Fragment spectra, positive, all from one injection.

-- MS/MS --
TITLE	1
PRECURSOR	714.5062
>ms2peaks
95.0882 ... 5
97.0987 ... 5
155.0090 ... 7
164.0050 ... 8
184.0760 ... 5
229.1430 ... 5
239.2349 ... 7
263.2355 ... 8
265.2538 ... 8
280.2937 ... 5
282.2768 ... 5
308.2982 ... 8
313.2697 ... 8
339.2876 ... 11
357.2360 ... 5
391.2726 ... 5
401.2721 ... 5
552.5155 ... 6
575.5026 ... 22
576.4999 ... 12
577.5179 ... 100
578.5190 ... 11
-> Tentatively the lipid PE 34:3 (C39H72NO8P, [M+H]+). Estimated probability 0.57. tR 8.0 min.
Peaks: 155.0090 C3H8O5P+; 184.0760 C12H10NO+; 229.1430 C12H21O4+; 263.2355 C18H31O+; 265.2538 C18H33O+; 282.2768 C18H36NO+; 339.2876 C21H39O3+; 552.5155 C38H66NO+; 575.5026 C37H67O4+; 576.4999 C36H66NO4+; 577.5179 C37H69O4+

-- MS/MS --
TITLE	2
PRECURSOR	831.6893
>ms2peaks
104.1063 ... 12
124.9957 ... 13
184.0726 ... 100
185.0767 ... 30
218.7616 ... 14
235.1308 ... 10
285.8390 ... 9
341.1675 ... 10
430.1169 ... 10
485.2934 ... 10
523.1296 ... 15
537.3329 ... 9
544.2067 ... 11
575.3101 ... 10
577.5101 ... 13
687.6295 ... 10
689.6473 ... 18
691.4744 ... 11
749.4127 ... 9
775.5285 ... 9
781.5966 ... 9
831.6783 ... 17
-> Tentative composition C47H96N2O7P+. This scan alone may not settle the call. Estimated probability 0.70. tR 7.9 min.
Peaks: 104.1063 C5H14NO+; 184.0726 C5H15NO4P+; 577.5101 C32H70N2O4P+

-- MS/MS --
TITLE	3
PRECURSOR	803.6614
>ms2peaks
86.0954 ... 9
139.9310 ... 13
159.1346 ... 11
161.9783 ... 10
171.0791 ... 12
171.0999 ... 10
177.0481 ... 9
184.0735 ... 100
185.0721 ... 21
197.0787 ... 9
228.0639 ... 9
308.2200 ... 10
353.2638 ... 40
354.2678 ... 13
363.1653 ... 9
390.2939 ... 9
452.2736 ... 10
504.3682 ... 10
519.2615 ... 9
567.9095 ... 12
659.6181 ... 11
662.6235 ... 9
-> Tentative composition C45H92N2O7P+. tR 8.3 min.
Peaks: 86.0954 C5H12N+; 184.0735 C5H15NO4P+; 452.2736 C21H43NO7P+; 662.6235 C39H85NO4P+

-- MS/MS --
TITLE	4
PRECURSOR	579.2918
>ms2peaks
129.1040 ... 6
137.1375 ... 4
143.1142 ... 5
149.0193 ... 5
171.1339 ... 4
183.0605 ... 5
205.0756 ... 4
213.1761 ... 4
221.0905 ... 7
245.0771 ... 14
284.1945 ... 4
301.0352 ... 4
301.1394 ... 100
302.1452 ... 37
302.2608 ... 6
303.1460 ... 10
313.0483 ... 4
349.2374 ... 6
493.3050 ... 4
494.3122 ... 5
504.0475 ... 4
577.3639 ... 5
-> Tentative composition C32H44NaO8+. This scan alone may not settle the call. Estimated probability 0.69. tR 7.3 min.
Peaks: 245.0771 C12H14NaO4+; 301.1394 C16H22NaO4+

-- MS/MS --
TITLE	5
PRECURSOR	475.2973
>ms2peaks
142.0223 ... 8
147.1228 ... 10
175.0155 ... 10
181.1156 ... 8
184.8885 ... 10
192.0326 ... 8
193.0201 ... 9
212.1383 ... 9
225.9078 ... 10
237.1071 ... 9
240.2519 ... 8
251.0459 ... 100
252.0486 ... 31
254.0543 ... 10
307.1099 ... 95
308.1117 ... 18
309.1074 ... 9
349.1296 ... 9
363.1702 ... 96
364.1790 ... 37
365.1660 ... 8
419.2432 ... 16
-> Tentative composition C28H44O4P+. Class: Organic phosphoric acids and derivatives. Estimated probability 0.59. tR 8.2 min.
Candidates for C28H43O4P [M+H]+, with the chance of each: CC(C)(C)CC(C)(C)c1ccc(OP(=O)(O)Oc2ccc(C(C)(C)CC(C)(C)C)cc2)cc1 0.29; bis(4-tert-butylphenyl) 2-ethylhexyl phosphate, CCCCC(CC)COP(=O)(Oc1ccc(C(C)(C)C)cc1)Oc1ccc(C(C)(C)C)cc1 0.16; 2-hexyldecyl diphenyl phosphate, CCCCCCCCC(CCCCCC)COP(=O)(Oc1ccccc1)Oc1ccccc1 0.04; bis(2,4-ditert-butylphenyl) hydrogen phosphate, CC(C)(C)c1ccc(OP(=O)(O)Oc2ccc(C(C)(C)C)cc2C(C)(C)C)c(C(C)(C)C)c1 0.03; something else 0.48
Peaks: 175.0155 C6H8O4P+; 251.0459 C12H12O4P+; 307.1099 C16H20O4P+; 363.1702 C20H28O4P+

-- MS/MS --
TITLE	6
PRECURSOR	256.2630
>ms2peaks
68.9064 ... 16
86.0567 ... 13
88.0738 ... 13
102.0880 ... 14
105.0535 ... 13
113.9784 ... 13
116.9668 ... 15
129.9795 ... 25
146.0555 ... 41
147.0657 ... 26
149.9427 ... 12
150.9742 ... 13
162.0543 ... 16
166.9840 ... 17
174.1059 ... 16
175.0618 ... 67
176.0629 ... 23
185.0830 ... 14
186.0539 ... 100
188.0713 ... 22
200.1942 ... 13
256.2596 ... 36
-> Tentative composition C16H34NO+. This scan alone may not settle the call. Much of the strong signal is not assigned to this ion. tR 8.3 min.

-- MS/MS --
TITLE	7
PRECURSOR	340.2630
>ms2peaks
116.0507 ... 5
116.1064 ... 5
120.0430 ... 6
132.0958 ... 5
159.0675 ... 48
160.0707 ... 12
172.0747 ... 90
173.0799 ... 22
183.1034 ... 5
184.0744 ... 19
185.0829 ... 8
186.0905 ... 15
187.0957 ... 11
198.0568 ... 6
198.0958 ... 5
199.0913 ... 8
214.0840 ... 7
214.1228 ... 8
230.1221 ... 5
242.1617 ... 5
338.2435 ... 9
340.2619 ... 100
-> Tentative composition C23H34NO+. Class: Quinolines and derivatives. Estimated probability 0.59. tR 7.7 min.
Peaks: 116.0507 C8H6N+; 116.1064 C6H14NO+; 172.0747 C11H10NO+; 184.0744 C12H10NO+; 186.0905 C12H12NO+; 214.1228 C14H16NO+; 340.2619 precursor

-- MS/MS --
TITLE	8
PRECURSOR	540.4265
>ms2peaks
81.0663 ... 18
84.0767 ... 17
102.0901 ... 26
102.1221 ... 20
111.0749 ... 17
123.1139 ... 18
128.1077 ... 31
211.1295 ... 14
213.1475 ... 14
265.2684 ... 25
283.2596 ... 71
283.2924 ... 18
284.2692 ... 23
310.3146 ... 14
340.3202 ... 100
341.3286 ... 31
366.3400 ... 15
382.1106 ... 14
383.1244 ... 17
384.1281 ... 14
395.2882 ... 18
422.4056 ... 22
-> Tentative composition C31H58NO6+. Much of the strong signal is not assigned to this ion. tR 7.8 min.

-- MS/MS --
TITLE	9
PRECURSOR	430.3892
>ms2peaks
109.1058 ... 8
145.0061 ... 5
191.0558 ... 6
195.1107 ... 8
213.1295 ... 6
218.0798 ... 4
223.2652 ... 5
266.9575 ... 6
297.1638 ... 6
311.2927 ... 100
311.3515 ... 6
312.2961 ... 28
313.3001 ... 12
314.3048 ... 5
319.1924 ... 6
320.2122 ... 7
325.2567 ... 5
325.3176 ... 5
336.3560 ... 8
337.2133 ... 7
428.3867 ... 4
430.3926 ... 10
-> Tentative composition C25H52NO4+. Estimated probability 0.73. tR 8.0 min.
Peaks: 311.2927 C20H39O2+

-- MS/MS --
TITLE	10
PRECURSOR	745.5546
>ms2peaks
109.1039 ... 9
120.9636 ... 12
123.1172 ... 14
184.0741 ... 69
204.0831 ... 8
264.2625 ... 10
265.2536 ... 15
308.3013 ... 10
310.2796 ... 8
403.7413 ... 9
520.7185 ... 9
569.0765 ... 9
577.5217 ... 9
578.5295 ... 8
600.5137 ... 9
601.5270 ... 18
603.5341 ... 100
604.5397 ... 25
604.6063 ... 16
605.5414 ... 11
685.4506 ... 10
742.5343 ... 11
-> Tentative composition C40H78N2O8P+. This scan alone may not settle the call. Estimated probability 0.70. tR 8.9 min.
Peaks: 123.1172 C9H15+; 184.0741 C5H15NO4P+; 265.2536 C18H33O+; 578.5295 C33H73NO4P+; 600.5137 C35H71NO4P+

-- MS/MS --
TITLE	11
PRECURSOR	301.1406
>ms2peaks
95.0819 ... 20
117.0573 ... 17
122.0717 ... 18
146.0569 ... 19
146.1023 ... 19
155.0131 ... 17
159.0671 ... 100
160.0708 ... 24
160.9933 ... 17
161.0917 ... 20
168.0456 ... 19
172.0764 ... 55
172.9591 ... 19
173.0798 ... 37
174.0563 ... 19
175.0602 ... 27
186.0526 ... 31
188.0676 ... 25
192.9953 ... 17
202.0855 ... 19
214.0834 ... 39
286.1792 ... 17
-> The ion is C16H22NaO4+. Another ion of the same compound would help confirm this. Much of the strong signal is not assigned to this ion. tR 7.3 min.

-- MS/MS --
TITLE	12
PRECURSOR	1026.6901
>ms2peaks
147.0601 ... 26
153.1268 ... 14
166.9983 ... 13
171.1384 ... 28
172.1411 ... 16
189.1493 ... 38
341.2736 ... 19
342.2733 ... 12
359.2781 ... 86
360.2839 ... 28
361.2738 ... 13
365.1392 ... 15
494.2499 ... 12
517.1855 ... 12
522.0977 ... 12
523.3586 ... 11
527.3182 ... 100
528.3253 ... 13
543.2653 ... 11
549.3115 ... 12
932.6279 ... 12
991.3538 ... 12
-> Tentative composition C52H100NO18+. Another ion of the same compound would help confirm this. tR 7.5 min.

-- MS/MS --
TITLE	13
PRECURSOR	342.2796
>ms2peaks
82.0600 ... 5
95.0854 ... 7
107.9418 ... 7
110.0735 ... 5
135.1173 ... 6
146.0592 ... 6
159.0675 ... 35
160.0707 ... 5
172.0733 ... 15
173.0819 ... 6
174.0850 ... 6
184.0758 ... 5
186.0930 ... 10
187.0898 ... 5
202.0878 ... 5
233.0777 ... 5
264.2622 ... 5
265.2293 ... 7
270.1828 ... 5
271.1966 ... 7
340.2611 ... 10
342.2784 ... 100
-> Tentative composition C23H36NO+. tR 8.3 min.

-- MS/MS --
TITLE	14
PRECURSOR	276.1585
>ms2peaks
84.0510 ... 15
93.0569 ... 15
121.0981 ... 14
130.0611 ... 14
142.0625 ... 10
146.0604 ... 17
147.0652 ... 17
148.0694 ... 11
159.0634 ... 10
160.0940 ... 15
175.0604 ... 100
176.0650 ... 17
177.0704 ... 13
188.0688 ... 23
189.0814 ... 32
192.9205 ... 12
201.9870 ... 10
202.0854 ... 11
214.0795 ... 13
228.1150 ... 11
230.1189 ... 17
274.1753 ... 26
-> C16H22NO3+; most likely C16H21NO3 as [M+H]+. No structure assigned. Much of the strong signal is not assigned to this ion. tR 8.2 min.

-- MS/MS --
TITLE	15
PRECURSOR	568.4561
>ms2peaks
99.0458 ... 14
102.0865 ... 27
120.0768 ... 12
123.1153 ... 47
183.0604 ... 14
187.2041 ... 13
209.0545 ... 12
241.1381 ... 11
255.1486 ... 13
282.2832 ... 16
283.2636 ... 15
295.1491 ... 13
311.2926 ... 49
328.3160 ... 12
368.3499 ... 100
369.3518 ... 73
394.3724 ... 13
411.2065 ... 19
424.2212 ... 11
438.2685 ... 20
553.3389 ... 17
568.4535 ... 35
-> Tentative composition C33H62NO6+. This scan alone may not settle the call. Much of the strong signal is not assigned to this ion. tR 8.6 min.

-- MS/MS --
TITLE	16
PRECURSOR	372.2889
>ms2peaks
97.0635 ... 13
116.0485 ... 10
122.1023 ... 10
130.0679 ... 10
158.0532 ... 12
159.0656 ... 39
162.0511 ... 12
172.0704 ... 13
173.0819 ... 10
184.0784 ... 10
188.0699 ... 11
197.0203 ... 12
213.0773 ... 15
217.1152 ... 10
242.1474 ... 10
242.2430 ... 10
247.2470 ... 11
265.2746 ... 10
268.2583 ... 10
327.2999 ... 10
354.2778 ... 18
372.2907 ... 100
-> Tentative composition C24H38NO2+. tR 8.6 min.

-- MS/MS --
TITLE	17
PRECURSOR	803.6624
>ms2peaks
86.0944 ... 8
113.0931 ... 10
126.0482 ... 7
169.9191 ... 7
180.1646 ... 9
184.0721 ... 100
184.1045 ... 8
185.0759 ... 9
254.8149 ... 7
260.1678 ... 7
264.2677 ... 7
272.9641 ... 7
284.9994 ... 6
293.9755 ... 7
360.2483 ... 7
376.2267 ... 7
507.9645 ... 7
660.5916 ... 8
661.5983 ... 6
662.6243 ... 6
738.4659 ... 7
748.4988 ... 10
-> Tentative composition C45H92N2O7P+. tR 8.8 min.
Peaks: 184.0721 C5H15NO4P+; 264.2677 C18H34N+; 660.5916 C42H78NO4+; 662.6243 C39H85NO4P+

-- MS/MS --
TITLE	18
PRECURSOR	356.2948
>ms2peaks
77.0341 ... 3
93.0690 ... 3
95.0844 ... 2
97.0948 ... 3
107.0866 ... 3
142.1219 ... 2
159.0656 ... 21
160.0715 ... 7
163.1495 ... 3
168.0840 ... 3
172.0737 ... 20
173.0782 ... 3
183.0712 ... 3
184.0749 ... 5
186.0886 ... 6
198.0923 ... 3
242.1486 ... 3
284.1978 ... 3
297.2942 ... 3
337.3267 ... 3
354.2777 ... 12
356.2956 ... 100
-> Tentative composition C24H38NO+. This scan alone may not settle the call. tR 8.6 min.

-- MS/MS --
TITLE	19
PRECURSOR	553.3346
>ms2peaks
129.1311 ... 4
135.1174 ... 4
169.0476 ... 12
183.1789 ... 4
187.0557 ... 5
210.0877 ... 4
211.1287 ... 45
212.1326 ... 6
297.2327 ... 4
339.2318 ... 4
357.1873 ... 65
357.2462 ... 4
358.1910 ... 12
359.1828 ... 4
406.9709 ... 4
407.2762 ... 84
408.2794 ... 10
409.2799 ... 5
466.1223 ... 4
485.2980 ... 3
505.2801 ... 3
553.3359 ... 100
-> Tentative composition C28H50NaO9+. Another ion of the same compound would help confirm this. Estimated probability 0.67. tR 7.8 min.
Peaks: 135.1174 C10H15+; 169.0476 C6H10NaO4+; 357.1873 C16H30NaO7+; 407.2762 C22H40NaO5+; 553.3359 precursor

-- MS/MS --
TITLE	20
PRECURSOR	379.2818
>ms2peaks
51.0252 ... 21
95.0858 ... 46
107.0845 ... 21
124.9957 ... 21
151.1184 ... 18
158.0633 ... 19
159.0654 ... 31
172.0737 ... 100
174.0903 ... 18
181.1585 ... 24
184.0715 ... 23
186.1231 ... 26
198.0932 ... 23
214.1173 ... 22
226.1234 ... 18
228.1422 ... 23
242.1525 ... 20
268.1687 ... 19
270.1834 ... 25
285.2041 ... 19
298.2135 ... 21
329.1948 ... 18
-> Tentative formulas, best first: C23H39O4+ (score 0.10, explains 59%). Fragments with one fitting formula: 95.0858 C7H11+. tR 8.4 min.

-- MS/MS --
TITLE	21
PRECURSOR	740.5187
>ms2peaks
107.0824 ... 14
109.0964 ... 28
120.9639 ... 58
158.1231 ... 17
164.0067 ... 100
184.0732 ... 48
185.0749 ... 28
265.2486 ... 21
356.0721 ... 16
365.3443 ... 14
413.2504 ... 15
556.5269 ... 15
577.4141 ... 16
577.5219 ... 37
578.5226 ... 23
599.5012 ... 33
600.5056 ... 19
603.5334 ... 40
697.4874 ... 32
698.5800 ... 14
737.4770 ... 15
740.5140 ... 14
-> Tentative composition C39H76NNaO8P+. This scan alone may not settle the call. Estimated probability 0.71. tR 8.2 min.
Peaks: 265.2486 C16H34NaO+; 365.3443 C24H45O2+; 556.5269 C34H70NO4+; 577.5219 C37H69O4+; 599.5012 C37H68NaO4+; 600.5056 C33H72NNaO4P+; 603.5334 C37H72NaO4+; 740.5140 precursor

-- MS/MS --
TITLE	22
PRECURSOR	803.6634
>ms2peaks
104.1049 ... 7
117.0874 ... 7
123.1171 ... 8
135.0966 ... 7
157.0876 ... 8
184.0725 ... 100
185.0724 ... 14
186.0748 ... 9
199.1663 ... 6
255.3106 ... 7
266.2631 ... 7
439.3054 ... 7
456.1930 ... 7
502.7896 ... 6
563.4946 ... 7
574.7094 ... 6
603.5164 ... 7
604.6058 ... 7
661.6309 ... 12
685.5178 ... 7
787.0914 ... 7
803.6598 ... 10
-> Likely the lipid SM 40:1;O3 (C45H91N2O7P, [M+H]+). Estimated probability 0.74. tR 9.3 min.
Peaks: 123.1171 C9H15+; 184.0725 C5H15NO4P+; 563.4946 C31H68N2O4P+; 604.6058 C40H78NO2+; 661.6309 C40H86O4P+; 803.6598 precursor

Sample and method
Organism listed for the study: Homo sapiens
Instrument: maXis
Preparation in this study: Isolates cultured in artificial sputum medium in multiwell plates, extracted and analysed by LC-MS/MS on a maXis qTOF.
Material: culture
Medium: artificial sputum medium
Data set: CF Strains ASM Media
Accession: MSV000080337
